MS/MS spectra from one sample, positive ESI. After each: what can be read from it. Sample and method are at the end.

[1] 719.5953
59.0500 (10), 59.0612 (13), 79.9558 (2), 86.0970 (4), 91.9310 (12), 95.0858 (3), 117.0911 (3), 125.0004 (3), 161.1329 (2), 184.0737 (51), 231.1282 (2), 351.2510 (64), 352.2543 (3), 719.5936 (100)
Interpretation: Small ions: 86.0970 C5H12N+, 59.0612 C2H7N2+, 59.0500 C3H7O+. Elutes at 885 s.

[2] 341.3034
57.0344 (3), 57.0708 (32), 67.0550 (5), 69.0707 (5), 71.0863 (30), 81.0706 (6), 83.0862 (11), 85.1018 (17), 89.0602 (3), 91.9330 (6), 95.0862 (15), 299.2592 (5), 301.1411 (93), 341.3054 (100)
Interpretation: Best ion formula, uncertain: C21H41O3+. Possibly formed in the source. Elutes at 869 s.
Annotated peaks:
- 341.3054 C21H41O3+ precursor
- 299.2592 C18H35O3+ (C3H6 lost)
- 95.0862 C7H11+
- 85.1018 C6H13+
- 83.0862 C6H11+
- 81.0706 C6H9+
- 71.0863 C5H11+
- 69.0707 C5H9+
- 67.0550 C5H7+
- 57.0708 C4H9+

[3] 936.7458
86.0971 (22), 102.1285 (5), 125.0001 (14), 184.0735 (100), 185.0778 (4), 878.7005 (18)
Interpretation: Small ions: 102.1285 C6H16N+, 86.0971 C5H12N+. Elutes at 881 s.

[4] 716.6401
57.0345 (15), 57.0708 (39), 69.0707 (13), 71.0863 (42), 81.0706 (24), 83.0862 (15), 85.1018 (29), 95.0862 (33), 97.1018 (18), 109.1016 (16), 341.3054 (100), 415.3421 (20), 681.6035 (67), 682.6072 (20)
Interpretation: [M+NH4]+ of C42H82O7; a weak lead is CCCCCCCCCCCCCCCCCC(=O)OCC(O)COCC(CO)OC(=O)CCCCCCCCCCCCCCCCC or something close to it. Elutes at 869 s.
Annotated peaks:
- 681.6035 C42H81O6+ (H2O + NH3 lost)
- 415.3421 C24H47O5+
- 341.3054 C21H41O3+
- 109.1016 C8H13+
- 97.1018 C7H13+
- 95.0862 C7H11+
- 85.1018 C6H13+
- 83.0862 C6H11+
- 81.0706 C6H9+
- 71.0863 C5H11+
- 69.0707 C5H9+
- 57.0708 C4H9+
- 57.0345 C3H5O+
Possible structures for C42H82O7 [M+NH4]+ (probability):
- CCCCCCCCCCCCCCCCCC(=O)OCC(O)COCC(O)COC(=O)CCCCCCCCCCCCCCCCC: 0.09
- CCCCCCCCCCCCCCCCCC(=O)OCC(COCC(O)CO)OC(=O)CCCCCCCCCCCCCCCCC: 0.07
- CCCCCCCCCCCCCCCCCC(=O)OCC(O)COCC(CO)OC(=O)CCCCCCCCCCCCCCCCC: 0.05
- CCCCCCCCCCCCCCCCCC(=O)OC(CO)COCC(CO)OC(=O)CCCCCCCCCCCCCCCCC: 0.03
- not listed: 0.76

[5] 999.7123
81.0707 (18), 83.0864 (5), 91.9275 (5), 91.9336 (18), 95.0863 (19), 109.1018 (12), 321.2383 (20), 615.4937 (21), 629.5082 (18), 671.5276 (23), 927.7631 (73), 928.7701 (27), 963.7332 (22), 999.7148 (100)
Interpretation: Mass differences fit HCl to 963.7332. Small ions: 109.1018 C8H13+, 95.0863 C7H11+, 83.0864 C6H11+, 81.0707 C6H9+. Elutes at 888 s.

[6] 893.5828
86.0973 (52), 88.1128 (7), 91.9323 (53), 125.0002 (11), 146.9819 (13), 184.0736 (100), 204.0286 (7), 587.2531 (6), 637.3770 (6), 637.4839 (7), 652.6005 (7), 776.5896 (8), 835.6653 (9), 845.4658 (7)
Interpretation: Small ions: 88.1128 C5H14N+, 86.0973 C5H12N+. Elutes at 882 s.

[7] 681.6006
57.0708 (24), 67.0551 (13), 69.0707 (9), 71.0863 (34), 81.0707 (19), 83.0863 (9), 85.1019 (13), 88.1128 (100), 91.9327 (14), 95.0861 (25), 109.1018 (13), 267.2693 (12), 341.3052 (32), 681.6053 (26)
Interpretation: Best ion formula, uncertain: C42H81O6+. A better scan would help confirm this. Elutes at 864 s.
Annotated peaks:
- 681.6053 C42H81O6+ precursor
- 341.3052 C21H41O3+
- 267.2693 C18H35O+
- 109.1018 C8H13+
- 95.0861 C7H11+
- 85.1019 C6H13+
- 83.0863 C6H11+
- 81.0707 C6H9+
- 71.0863 C5H11+
- 69.0707 C5H9+
- 67.0551 C5H7+
- 57.0708 C4H9+

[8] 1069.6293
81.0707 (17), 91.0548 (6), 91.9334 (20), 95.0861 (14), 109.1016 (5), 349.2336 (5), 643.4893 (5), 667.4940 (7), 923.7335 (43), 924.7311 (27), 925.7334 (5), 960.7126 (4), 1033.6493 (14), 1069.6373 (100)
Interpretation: Small ions: 109.1016 C8H13+, 95.0861 C7H11+, 91.0548 C7H7+, 81.0707 C6H9+. Elutes at 877 s.

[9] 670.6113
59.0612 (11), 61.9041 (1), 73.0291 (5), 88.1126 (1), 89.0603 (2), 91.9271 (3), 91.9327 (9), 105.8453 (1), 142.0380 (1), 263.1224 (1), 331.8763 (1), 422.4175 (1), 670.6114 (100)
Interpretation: Ion formula C42H81NNaO3+; adduct and structure open. This ion alone may not settle the call. Elutes at 884 s.

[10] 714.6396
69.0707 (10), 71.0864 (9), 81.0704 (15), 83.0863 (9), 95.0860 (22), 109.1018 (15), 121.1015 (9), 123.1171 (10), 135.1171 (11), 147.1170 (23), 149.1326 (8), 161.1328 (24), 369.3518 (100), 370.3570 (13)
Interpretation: Best ion formula, uncertain: C46H84NO4+. Elutes at 885 s.
Annotated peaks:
- 369.3518 C27H45+
- 161.1328 C12H17+
- 149.1326 C11H17+
- 147.1170 C11H15+
- 135.1171 C10H15+
- 123.1171 C9H15+
- 121.1015 C9H13+
- 109.1018 C8H13+
- 95.0860 C7H11+
- 83.0863 C6H11+
- 81.0704 C6H9+
- 71.0864 C5H11+
- 69.0707 C5H9+

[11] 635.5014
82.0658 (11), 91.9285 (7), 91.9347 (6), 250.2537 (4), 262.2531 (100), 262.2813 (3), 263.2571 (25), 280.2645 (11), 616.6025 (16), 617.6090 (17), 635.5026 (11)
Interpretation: Best ion formula, uncertain: C37H72KO5+. This ion alone may not settle the call. Some main peaks are unassigned, so the spectrum may be mixed. Elutes at 869 s.

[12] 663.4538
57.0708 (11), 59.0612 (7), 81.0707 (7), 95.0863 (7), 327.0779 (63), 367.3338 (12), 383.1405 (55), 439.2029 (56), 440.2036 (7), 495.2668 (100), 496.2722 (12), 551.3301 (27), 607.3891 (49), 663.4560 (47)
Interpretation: Likely Tris(2,4-di-tert-butylphenyl)phosphate, CC(C)(C)c1ccc(OP(=O)(Oc2ccc(C(C)(C)C)cc2C(C)(C)C)Oc2ccc(C(C)(C)C)cc2C(C)(C)C)c(C(C)(C)C)c1 or a close isomer (C42H63O4P, [M+H]+). Elutes at 867 s.
Annotated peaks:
- 663.4560 C42H64O4P+ precursor
- 607.3891 C38H56O4P+ (C4H8 lost)
- 551.3301 C34H48O4P+ (C8H16 lost)
- 495.2668 C30H40O4P+ (C12H24 lost)
- 439.2029 C26H32O4P+
- 383.1405 C22H24O4P+
- 327.0779 C18H16O4P+
- 95.0863 C7H11+
- 81.0707 C6H9+
- 57.0708 C4H9+
Possible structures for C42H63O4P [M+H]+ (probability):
- Tris(2,4-di-tert-butylphenyl)phosphate, CC(C)(C)c1ccc(OP(=O)(Oc2ccc(C(C)(C)C)cc2C(C)(C)C)Oc2ccc(C(C)(C)C)cc2C(C)(C)C)c(C(C)(C)C)c1: 0.42
- tris(3,5-ditert-butylphenyl) phosphate, CC(C)(C)c1cc(OP(=O)(Oc2cc(C(C)(C)C)cc(C(C)(C)C)c2)Oc2cc(C(C)(C)C)cc(C(C)(C)C)c2)cc(C(C)(C)C)c1: 0.05
- tris[2-(2,4,4-trimethylpentan-2-yl)phenyl] phosphate, CC(C)(C)CC(C)(C)c1ccccc1OP(=O)(Oc1ccccc1C(C)(C)CC(C)(C)C)Oc1ccccc1C(C)(C)CC(C)(C)C: 0.05
- not listed: 0.48

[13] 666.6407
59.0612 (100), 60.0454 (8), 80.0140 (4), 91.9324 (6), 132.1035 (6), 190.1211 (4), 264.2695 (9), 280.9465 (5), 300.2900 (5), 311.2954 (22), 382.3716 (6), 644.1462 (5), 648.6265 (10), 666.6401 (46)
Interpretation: Best ion formula, uncertain: C42H84NO4+. A better scan would help confirm this. Some main peaks are unassigned, so the spectrum may be mixed. Elutes at 863 s.

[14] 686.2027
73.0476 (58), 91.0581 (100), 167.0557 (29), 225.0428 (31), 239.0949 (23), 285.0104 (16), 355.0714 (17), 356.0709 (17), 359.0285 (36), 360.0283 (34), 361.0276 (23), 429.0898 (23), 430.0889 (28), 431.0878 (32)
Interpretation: Likely siloxane background ion. Elutes at 879 s.

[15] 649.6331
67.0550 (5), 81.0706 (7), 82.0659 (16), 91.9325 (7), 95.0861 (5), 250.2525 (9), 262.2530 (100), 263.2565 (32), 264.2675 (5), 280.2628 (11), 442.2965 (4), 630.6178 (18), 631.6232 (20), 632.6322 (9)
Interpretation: Probably Cer 42:2;O2, C42H81NO3, as [M+H]+. What was isolated is the M+1 isotope of that ion. Elutes at 885 s.

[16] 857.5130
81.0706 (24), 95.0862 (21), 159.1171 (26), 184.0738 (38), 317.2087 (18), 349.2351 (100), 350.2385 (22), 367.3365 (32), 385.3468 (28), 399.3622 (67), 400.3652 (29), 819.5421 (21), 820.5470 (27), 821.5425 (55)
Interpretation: Mass differences fit HCl to 821.5425. Small ions: 159.1171 C12H15+, 95.0862 C7H11+, 81.0706 C6H9+. Elutes at 890 s.

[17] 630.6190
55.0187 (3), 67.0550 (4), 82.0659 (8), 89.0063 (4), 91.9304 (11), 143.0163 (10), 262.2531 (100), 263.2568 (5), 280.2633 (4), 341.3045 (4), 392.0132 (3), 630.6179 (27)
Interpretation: A weak lead: Cer 42:2;O2, C42H81NO3, [M+H-H2O]+. Elutes at 885 s.
Annotated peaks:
- 630.6179 C42H80NO2+ precursor
- 280.2633 C18H34NO+
- 262.2531 C18H32N+
- 82.0659 C5H8N+

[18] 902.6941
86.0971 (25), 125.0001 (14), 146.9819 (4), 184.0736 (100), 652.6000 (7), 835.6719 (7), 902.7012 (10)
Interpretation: Ion C54H97NO7P+, likely [M+H]+ of C54H96NO7P; structure open. Elutes at 864 s.
Annotated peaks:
- 902.7012 C54H97NO7P+ precursor
- 184.0736 C5H15NO4P+
- 125.0001 C2H6O4P+
- 86.0971 C5H12N+

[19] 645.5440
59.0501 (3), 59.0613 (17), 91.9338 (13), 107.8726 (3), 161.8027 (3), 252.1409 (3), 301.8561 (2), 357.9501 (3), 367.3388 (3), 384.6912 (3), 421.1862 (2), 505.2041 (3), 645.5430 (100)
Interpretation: Ion formula C39H74NaO5+; adduct and structure open. A better scan would help confirm this. Elutes at 871 s.

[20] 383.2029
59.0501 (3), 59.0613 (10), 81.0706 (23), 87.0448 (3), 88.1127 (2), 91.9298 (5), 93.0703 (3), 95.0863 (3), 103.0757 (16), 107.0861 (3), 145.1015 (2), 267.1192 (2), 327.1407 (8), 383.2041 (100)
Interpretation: [M+Na]+ of C18H32O7; best candidate, uncertain: Tributyl citrate, CCCCOC(=O)CC(O)(CC(=O)OCCCC)C(=O)OCCCC. A better scan would help confirm this. Elutes at 881 s.
Annotated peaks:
- 383.2041 C18H32NaO7+ precursor
- 327.1407 C14H24NaO7+ (C4H8 lost)
- 267.1192 C12H20NaO5+ (C6H12O2 lost)
- 145.1015 C11H13+
- 107.0861 C8H11+
- 103.0757 C5H11O2+
- 95.0863 C7H11+
- 93.0703 C7H9+
- 87.0448 C4H7O2+
- 81.0706 C6H9+
- 59.0501 C3H7O+
Possible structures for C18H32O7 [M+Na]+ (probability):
- Tributyl citrate, CCCCOC(=O)CC(O)(CC(=O)OCCCC)C(=O)OCCCC: 0.62
- not listed: 0.38

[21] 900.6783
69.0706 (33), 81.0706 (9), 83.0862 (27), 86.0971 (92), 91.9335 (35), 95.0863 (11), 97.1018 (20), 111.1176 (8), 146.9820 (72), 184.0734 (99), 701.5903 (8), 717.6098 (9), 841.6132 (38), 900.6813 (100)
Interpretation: Best ion formula, uncertain: C52H96NNaO7P+. This ion alone may not settle the call. Elutes at 882 s.
Annotated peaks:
- 900.6813 C52H96NNaO7P+ precursor
- 841.6132 C49H87NaO7P+ (C3H9N lost)
- 146.9820 C2H5NaO4P+
- 111.1176 C8H15+
- 97.1018 C7H13+
- 95.0863 C7H11+
- 86.0971 C5H12N+
- 83.0862 C6H11+
- 81.0706 C6H9+
- 69.0706 C5H9+

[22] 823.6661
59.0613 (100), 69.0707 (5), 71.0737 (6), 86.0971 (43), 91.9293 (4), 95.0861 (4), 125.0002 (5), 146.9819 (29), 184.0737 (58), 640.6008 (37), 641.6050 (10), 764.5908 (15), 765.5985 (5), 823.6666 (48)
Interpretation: Best ion formula, uncertain: C46H93N2NaO6P+. Elutes at 886 s.
Annotated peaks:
- 823.6666 C46H93N2NaO6P+ precursor
- 764.5908 C43H84NNaO6P+ (C3H9N lost)
- 146.9819 C2H5NaO4P+
- 86.0971 C5H12N+
- 69.0707 C5H9+
- 59.0613 C2H7N2+

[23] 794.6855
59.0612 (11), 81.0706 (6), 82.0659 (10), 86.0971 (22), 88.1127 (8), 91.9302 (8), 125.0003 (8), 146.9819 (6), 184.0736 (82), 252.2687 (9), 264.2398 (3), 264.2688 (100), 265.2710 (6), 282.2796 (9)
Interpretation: Small ions: 88.1127 C5H14N+, 86.0971 C5H12N+, 82.0659 C5H8N+, 81.0706 C6H9+, 59.0612 C2H7N2+. Elutes at 875 s.

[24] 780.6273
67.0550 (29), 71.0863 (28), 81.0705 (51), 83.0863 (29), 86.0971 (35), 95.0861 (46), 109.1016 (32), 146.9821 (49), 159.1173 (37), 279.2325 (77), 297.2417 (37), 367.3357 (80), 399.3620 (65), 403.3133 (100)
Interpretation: Small ions: 159.1173 C12H15+, 109.1016 C8H13+, 95.0861 C7H11+, 86.0971 C5H12N+, 83.0863 C6H11+, 81.0705 C6H9+, 71.0863 C5H11+, 67.0550 C5H7+. Elutes at 889 s.

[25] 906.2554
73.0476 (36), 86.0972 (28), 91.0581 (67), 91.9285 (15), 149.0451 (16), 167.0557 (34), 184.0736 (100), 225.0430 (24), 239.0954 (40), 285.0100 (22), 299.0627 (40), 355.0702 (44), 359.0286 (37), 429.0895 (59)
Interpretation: Likely siloxane background ion. Elutes at 873 s.

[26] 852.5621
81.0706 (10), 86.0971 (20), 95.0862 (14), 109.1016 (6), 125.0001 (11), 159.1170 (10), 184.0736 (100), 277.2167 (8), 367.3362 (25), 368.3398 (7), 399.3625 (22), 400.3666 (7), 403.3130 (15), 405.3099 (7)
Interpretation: Small ions: 159.1170 C12H15+, 109.1016 C8H13+, 95.0862 C7H11+, 86.0971 C5H12N+, 81.0706 C6H9+. Elutes at 885 s.

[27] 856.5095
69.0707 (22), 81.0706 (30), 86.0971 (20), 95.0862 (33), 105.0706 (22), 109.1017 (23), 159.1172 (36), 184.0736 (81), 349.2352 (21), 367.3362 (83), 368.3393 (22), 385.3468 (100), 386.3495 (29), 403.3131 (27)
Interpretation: Small ions: 159.1172 C12H15+, 109.1017 C8H13+, 105.0706 C8H9+, 95.0862 C7H11+, 86.0971 C5H12N+, 81.0706 C6H9+, 69.0707 C5H9+. Elutes at 882 s.

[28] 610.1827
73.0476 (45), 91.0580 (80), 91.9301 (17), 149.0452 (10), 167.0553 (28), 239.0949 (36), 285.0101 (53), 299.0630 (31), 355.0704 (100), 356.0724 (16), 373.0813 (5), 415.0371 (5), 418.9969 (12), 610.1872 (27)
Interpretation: Likely siloxane background ion. Elutes at 881 s.

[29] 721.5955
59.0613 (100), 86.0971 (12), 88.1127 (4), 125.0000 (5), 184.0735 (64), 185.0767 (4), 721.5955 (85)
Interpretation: Small ions: 86.0971 C5H12N+, 59.0613 C2H7N2+. Elutes at 862 s.

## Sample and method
Organism: Homo sapiens
Mass spectrometer: Q-Exactive
Preparation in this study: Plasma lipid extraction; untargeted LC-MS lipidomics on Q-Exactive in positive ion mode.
Material: plasma
Method: positive mode LC-MS, Q-Exactive
Clinical group: early-stage lung cancer
Title: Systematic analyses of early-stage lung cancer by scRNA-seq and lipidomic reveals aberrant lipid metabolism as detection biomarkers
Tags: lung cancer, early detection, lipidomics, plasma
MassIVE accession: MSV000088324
